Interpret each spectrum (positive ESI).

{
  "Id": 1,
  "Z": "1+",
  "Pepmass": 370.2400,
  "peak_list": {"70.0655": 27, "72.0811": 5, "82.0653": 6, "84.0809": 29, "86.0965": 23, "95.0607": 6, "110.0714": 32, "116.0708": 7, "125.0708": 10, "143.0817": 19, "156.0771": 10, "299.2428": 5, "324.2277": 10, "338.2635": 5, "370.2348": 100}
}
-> Small ions: 143.0817 C6H11N2O2+, 125.0708 C6H9N2O+, 116.0708 C5H10NO2+, 110.0714 C5H8N3+, 95.0607 C5H7N2+, 86.0965 C5H12N+, 84.0809 C5H10N+, 82.0653 C5H8N+, 72.0811 C4H10N+, 70.0655 C4H8N+. Formula: undetermined. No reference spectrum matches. RT = 2.6 min

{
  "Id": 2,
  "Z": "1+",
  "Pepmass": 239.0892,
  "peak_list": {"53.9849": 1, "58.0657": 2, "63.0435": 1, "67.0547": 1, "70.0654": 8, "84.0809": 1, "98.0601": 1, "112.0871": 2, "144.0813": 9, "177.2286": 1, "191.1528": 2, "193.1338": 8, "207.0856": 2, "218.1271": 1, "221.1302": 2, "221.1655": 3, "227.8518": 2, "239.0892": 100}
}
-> Small ions: 144.0813 C10H10N+, 112.0871 C5H10N3+, 98.0601 C5H8NO+, 84.0809 C5H10N+, 70.0654 C4H8N+, 67.0547 C5H7+, 63.0435 C2H7O2+, 58.0657 C3H8N+. Formula: undetermined. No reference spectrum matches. RT = 2.6 min

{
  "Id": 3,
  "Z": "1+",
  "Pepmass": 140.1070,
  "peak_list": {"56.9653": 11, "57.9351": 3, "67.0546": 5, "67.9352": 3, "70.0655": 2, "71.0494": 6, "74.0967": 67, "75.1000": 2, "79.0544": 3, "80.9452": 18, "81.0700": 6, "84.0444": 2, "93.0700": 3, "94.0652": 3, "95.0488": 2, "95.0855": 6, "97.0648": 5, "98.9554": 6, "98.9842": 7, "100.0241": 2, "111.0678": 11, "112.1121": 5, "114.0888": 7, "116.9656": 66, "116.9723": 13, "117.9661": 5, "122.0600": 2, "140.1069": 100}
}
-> C8H14NO+; most likely C8H13NO as [M+H]+. No structure assigned. RT = 2.6 min

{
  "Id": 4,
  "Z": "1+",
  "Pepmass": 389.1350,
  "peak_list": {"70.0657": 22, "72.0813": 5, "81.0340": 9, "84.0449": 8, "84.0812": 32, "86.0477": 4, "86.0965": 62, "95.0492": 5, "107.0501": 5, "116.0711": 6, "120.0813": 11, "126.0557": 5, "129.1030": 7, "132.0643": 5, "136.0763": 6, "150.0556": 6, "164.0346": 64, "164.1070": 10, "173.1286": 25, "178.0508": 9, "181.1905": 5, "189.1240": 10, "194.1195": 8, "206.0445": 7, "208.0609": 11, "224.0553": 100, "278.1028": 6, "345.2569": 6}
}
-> Small ions: 173.1286 C8H17N2O2+, 164.1070 C10H14NO+, 136.0763 C8H10NO+, 129.1030 C6H13N2O+, 126.0557 C6H8NO2+, 120.0813 C8H10N+, 116.0711 C5H10NO2+, 95.0492 C6H7O+, 86.0965 C5H12N+, 84.0812 C5H10N+, 84.0449 C4H6NO+, 81.0340 C5H5O+, 70.0657 C4H8N+. Ranked ion formulas (unconfirmed): C19H21N2O7+ 0.23. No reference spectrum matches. RT = 2.6 min

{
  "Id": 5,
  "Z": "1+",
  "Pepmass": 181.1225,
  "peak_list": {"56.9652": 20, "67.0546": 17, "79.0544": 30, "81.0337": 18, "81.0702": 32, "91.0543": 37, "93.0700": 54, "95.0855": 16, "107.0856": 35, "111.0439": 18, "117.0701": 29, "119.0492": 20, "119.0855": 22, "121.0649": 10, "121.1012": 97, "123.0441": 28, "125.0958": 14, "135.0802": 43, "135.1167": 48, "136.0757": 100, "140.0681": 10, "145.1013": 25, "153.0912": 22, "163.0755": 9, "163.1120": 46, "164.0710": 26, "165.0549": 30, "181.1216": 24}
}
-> C11H17O2+; most likely C11H16O2 as [M+H]+. No structure assigned. Confidence 0.77. RT = 2.6 min.
Peak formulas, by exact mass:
67.0546 C5H7+
79.0544 C6H7+
81.0337 C5H5O+
81.0702 C6H9+
91.0543 C7H7+ (loss of C4H10O2)
93.0700 C7H9+ (loss of C4H8O2)
95.0855 C7H11+ (loss of C4H6O2)
107.0856 C8H11+ (loss of C3H6O2)
111.0439 C6H7O2+ (loss of C5H10)
117.0701 C9H9+ (loss of C2H8O2)
119.0492 C8H7O+ (loss of C3H10O)
119.0855 C9H11+ (loss of C2H6O2)
121.0649 C8H9O+ (loss of C3H8O)
121.1012 C9H13+ (loss of C2H4O2)
123.0441 C7H7O2+ (loss of C4H10)
125.0958 C8H13O+ (loss of C3H4O)
135.0802 C9H11O+ (loss of C2H6O)
135.1167 C10H15+ (loss of CH2O2)
145.1013 C11H13+ (loss of 2 H2O)
153.0912 C9H13O2+ (loss of C2H4)
163.1120 C11H15O+ (loss of H2O)
181.1216 C11H17O2+ (precursor)

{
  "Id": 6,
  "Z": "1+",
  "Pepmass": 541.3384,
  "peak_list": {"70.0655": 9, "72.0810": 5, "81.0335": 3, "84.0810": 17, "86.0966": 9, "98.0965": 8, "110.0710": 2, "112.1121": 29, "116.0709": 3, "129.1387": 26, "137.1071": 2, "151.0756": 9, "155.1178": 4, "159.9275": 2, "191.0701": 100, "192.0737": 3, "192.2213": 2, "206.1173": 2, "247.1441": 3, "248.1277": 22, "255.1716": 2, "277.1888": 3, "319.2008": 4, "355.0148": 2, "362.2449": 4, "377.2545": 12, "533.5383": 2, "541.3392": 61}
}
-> C30H45N4O5+; most likely C30H44N4O5 as [M+H]+. No structure assigned. Confidence 0.89. RT = 2.6 min.
Peak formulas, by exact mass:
70.0655 C4H8N+
72.0810 C4H10N+
84.0810 C5H10N+
86.0966 C5H12N+
98.0965 C6H12N+
112.1121 C7H14N+
129.1387 C7H17N2+
151.0756 C9H11O2+
191.0701 C11H11O3+
248.1277 C14H18NO3+
362.2449 C20H32N3O3+
377.2545 C20H33N4O3+
541.3392 C30H45N4O5+ (precursor)

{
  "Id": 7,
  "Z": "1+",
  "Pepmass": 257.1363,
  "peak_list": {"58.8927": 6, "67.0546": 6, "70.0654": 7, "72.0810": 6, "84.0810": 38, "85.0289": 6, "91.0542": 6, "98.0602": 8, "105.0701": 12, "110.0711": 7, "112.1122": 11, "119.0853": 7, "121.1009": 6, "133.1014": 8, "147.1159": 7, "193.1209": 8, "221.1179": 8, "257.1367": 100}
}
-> Precursor loses CH2O2 + H2O to 193.1209. Small ions: 133.1014 C10H13+, 121.1009 C9H13+, 119.0853 C9H11+, 112.1122 C7H14N+, 110.0711 C5H8N3+, 105.0701 C8H9+, 98.0602 C5H8NO+, 91.0542 C7H7+, 84.0810 C5H10N+, 72.0810 C4H10N+, 70.0654 C4H8N+, 67.0546 C5H7+. Formula: undetermined. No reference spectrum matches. RT = 2.6 min

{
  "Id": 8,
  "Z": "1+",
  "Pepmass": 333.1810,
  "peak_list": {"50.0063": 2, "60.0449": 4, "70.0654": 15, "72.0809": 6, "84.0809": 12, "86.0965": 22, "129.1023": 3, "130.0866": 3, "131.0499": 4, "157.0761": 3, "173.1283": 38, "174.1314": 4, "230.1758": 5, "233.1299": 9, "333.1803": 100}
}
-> C18H25N2O4+; most likely C18H24N2O4 as [M+H]+. No structure assigned. A better scan would help confirm this. Confidence 0.83. RT = 2.6 min.
Peak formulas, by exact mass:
60.0449 C2H6NO+
70.0654 C4H8N+
72.0809 C4H10N+
84.0809 C5H10N+
86.0965 C5H12N+
129.1023 C6H13N2O+
130.0866 C6H12NO2+
131.0499 C9H7O+
157.0761 C10H9N2+
173.1283 C8H17N2O2+
333.1803 C18H25N2O4+ (precursor)

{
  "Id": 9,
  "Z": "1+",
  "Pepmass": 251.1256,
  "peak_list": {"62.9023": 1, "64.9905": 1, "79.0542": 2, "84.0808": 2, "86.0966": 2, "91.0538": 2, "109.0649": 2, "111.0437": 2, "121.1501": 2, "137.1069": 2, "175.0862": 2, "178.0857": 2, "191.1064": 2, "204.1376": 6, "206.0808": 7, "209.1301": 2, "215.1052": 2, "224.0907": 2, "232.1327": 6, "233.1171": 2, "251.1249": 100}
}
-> Precursor loses 2 H2O to 215.1052. Small ions: 109.0649 C7H9O+, 91.0538 C7H7+, 86.0966 C5H12N+, 84.0808 C5H10N+, 79.0542 C6H7+. Formula: undetermined. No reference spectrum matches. RT = 2.6 min

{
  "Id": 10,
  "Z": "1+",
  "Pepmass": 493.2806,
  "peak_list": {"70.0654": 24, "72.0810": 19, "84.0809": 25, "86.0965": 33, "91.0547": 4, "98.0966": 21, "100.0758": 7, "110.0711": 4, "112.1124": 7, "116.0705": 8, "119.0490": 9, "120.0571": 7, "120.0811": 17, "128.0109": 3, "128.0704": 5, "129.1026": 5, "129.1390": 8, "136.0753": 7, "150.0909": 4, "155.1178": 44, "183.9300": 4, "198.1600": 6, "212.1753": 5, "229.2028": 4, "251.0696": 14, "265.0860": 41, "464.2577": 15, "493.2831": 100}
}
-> Ion formula probably C28H37N4O4+. Confidence 0.50. RT = 2.6 min.
Peak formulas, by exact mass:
70.0654 C4H8N+
72.0810 C4H10N+
84.0809 C5H10N+
86.0965 C5H12N+
91.0547 C7H7+
98.0966 C6H12N+
100.0758 C5H10NO+
110.0711 C5H8N3+
112.1124 C7H14N+
116.0705 C5H10NO2+
119.0490 C8H7O+
120.0571 C8H8O+•
120.0811 C8H10N+
128.0704 C6H10NO2+
129.1026 C6H13N2O+
129.1390 C7H17N2+
136.0753 C8H10NO+
150.0909 C9H12NO+
155.1178 C8H15N2O+
198.1600 C10H20N3O+
212.1753 C11H22N3O+
229.2028 C11H25N4O+
251.0696 C16H11O3+
265.0860 C17H13O3+
493.2831 C28H37N4O4+ (precursor)
Chance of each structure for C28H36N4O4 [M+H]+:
O=C1C2c3cc(ccc3OC2c2ccc(O)cc2)C2CC(O)=NCCCN1CCCCNCCCN2 0.21
other 0.79

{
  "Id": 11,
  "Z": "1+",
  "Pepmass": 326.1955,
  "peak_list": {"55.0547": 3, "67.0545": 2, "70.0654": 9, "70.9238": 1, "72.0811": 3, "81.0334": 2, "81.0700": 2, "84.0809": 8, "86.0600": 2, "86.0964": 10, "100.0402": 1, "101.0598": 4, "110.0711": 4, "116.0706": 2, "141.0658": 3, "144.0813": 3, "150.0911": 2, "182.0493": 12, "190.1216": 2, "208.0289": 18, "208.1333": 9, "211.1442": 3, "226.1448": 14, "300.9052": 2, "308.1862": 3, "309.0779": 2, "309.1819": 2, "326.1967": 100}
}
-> Ion formula probably C17H28NO5+. Another ion of the same compound would help confirm this. Confidence 0.72. RT = 2.6 min.
Peak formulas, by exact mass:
55.0547 C4H7+
67.0545 C5H7+
70.0654 C4H8N+
72.0811 C4H10N+
81.0334 C5H5O+
81.0700 C6H9+
84.0809 C5H10N+
86.0600 C4H8NO+
86.0964 C5H12N+
100.0402 C4H6NO2+
101.0598 C5H9O2+
116.0706 C5H10NO2+
144.0813 C10H10N+
150.0911 C9H12NO+
208.1333 C12H18NO2+
226.1448 C12H20NO3+
308.1862 C17H26NO4+ (loss of H2O)
326.1967 C17H28NO5+ (precursor)

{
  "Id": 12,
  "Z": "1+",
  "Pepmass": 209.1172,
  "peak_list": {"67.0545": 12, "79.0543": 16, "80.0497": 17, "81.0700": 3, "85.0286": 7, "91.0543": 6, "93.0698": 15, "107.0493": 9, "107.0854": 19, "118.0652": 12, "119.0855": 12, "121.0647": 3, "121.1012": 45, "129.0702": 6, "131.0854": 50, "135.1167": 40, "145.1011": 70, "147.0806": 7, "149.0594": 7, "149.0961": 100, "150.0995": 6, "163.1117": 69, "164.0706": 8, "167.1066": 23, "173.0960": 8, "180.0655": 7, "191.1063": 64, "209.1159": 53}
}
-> Tentatively 12-hydroxyjasmonic acid, O=C(O)CC1CCC(=O)C1CC=CCCO or a related isomer (C12H18O4, [M+H-H2O]+). Confidence 0.62. RT = 2.7 min.
Peak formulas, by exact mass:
67.0545 C5H7+
79.0543 C6H7+
85.0286 C4H5O2+
91.0543 C7H7+
93.0698 C7H9+
107.0493 C7H7O+
107.0854 C8H11+
119.0855 C9H11+ (loss of C3H6O3)
121.1012 C9H13+ (loss of C3H4O3)
129.0702 C10H9+ (loss of C2H8O3)
131.0854 C10H11+ (loss of C2H6O3)
135.1167 C10H15+ (loss of C2H2O3)
145.1011 C11H13+ (loss of CH2O2 + H2O)
147.0806 C10H11O+ (loss of C2H6O2)
149.0594 C9H9O2+ (loss of C3H8O)
149.0961 C10H13O+ (loss of C2H4O2)
163.1117 C11H15O+ (loss of CH2O2)
167.1066 C10H15O2+ (loss of C2H2O)
173.0960 C12H13O+ (loss of 2 H2O)
191.1063 C12H15O2+ (loss of H2O)
209.1159 C12H17O3+ (precursor)
Chance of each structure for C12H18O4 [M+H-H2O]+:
12-hydroxyjasmonic acid, O=C(O)CC1CCC(=O)C1CC=CCCO 0.22
4'-hydroxyjasmonic acid, CC(O)C=CCC1C(=O)CCC1CC(=O)O 0.06
other 0.72

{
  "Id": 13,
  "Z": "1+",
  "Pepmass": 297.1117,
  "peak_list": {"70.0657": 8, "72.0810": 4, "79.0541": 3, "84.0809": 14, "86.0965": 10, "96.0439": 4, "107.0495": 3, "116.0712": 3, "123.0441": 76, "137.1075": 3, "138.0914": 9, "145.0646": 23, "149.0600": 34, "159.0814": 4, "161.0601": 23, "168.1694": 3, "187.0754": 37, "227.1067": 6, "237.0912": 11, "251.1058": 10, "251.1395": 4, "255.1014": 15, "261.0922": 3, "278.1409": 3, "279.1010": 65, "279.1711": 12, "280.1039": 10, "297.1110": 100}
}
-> Precursor loses H2O to 279.1010, C2H2O to 255.1014, CH2O2 to 251.1058, C2H4O2 to 237.0912. Small ions: 138.0914 C8H12NO+, 123.0441 C7H7O2+, 86.0965 C5H12N+, 84.0809 C5H10N+, 72.0810 C4H10N+, 70.0657 C4H8N+. Formula: undetermined. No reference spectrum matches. RT = 2.7 min

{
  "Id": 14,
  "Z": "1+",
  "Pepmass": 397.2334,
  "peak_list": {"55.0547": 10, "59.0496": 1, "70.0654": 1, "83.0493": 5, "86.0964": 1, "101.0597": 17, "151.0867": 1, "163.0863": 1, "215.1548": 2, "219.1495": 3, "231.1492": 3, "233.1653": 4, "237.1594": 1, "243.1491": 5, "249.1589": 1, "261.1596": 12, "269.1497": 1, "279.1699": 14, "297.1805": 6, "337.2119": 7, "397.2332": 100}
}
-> Precursor loses C2H4O2 to 337.2119. Ranked ion formulas (unconfirmed): C20H33N2O6+ 0.65. If right, neutral C20H32N2O6, [M+H]+. If C20H33N2O6+: peaks explained: 337.2119 C18H29N2O4+, 297.1805 C15H25N2O4+, 279.1699 C15H23N2O3+, 269.1497 C13H21N2O4+, 261.1596 C15H21N2O2+, 249.1589 C14H21N2O2+, 237.1594 C13H21N2O2+, 233.1653 C14H21N2O+, 231.1492 C14H19N2O+, 219.1495 C13H19N2O+, 215.1548 C14H19N2+, 163.0863 C9H11N2O+, 151.0867 C8H11N2O+, 101.0597 C5H9O2+, 86.0964 C5H12N+, 83.0493 C5H7O+, 70.0654 C4H8N+, 59.0496 C3H7O+, 55.0547 C4H7+. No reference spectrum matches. RT = 2.7 min

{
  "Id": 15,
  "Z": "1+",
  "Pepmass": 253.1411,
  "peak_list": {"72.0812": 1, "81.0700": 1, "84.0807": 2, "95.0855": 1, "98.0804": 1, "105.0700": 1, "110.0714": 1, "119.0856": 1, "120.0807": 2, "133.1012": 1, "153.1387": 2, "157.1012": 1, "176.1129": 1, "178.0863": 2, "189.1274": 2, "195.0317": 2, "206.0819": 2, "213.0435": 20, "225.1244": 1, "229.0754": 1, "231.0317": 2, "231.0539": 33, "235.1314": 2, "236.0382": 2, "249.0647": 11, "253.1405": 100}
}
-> Ion formula probably C12H22NaO4+. The call may need more than this one scan. RT = 2.7 min

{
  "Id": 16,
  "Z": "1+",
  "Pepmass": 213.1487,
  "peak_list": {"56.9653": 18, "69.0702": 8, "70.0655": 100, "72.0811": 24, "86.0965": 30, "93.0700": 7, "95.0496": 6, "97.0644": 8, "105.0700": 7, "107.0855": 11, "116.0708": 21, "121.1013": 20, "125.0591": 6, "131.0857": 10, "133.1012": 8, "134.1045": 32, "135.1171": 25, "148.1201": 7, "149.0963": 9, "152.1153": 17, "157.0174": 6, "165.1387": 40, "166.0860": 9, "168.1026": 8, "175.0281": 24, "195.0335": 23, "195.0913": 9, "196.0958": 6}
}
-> Small ions: 168.1026 C9H14NO2+, 165.1387 C10H17N2+, 135.1171 C10H15+, 121.1013 C9H13+, 107.0855 C8H11+, 95.0496 C6H7O+, 93.0700 C7H9+, 69.0702 C5H9+. Formula: undetermined. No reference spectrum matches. RT = 2.7 min

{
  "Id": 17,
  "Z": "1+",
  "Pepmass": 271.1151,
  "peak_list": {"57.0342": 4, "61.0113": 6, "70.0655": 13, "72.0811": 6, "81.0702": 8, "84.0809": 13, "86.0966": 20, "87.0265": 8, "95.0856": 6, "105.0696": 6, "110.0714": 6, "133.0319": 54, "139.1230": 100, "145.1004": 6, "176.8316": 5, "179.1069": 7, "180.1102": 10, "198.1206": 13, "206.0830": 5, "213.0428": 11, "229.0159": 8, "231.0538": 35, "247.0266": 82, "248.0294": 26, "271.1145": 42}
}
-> Small ions: 139.1230 C8H15N2+, 110.0714 C5H8N3+, 105.0696 C8H9+, 95.0856 C7H11+, 86.0966 C5H12N+, 84.0809 C5H10N+, 81.0702 C6H9+, 72.0811 C4H10N+, 70.0655 C4H8N+. Formula: undetermined. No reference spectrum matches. RT = 2.7 min

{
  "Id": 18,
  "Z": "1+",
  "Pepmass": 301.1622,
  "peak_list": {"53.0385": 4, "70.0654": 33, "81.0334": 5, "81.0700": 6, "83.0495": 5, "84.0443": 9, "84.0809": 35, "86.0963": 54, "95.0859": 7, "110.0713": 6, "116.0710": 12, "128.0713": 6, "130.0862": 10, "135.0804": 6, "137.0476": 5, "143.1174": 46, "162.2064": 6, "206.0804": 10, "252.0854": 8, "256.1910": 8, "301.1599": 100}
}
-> Small ions: 135.0804 C9H11O+, 130.0862 C6H12NO2+, 128.0713 C6H10NO2+, 116.0710 C5H10NO2+, 110.0713 C5H8N3+, 95.0859 C7H11+, 86.0963 C5H12N+, 84.0809 C5H10N+, 84.0443 C4H6NO+, 83.0495 C5H7O+, 81.0700 C6H9+, 81.0334 C5H5O+, 70.0654 C4H8N+, 53.0385 C4H5+. Formula: undetermined. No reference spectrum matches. RT = 2.8 min

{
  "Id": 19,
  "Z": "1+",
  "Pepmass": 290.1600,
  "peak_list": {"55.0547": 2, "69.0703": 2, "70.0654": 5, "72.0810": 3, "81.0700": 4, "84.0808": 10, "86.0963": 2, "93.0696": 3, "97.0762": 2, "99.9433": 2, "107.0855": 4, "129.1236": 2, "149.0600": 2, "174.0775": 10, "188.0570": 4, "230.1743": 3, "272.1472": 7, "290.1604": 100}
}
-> Ion formula probably C14H20N5O2+. A better scan would help confirm this. Confidence 0.75. RT = 2.8 min.
Peak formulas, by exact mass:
55.0547 C4H7+
69.0703 C5H9+
70.0654 C4H8N+
72.0810 C4H10N+
81.0700 C6H9+
84.0808 C5H10N+
86.0963 C5H12N+
93.0696 C7H9+
97.0762 C5H9N2+
107.0855 C8H11+
149.0600 C9H9O2+
174.0775 C8H8N5+
188.0570 C8H6N5O+
290.1604 C14H20N5O2+ (precursor)

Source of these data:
Species: Mus musculus
Instrument: Q Exactive
Study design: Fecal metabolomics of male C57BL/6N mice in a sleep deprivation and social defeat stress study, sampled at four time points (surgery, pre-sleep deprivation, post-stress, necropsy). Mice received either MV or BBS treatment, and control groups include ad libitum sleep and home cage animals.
Sample metadata: latitude and longitude as deposited: 42.06 N, 87.67 W; extract: methanol-water (1:1); strain: C57BL/6N; time: necropsy; treatment: MV; material: stool; method: C18 reverse phase, positive mode, Q Exactive; sleep: sleep deprivation
Title: ONR Primary - Stool
Accession: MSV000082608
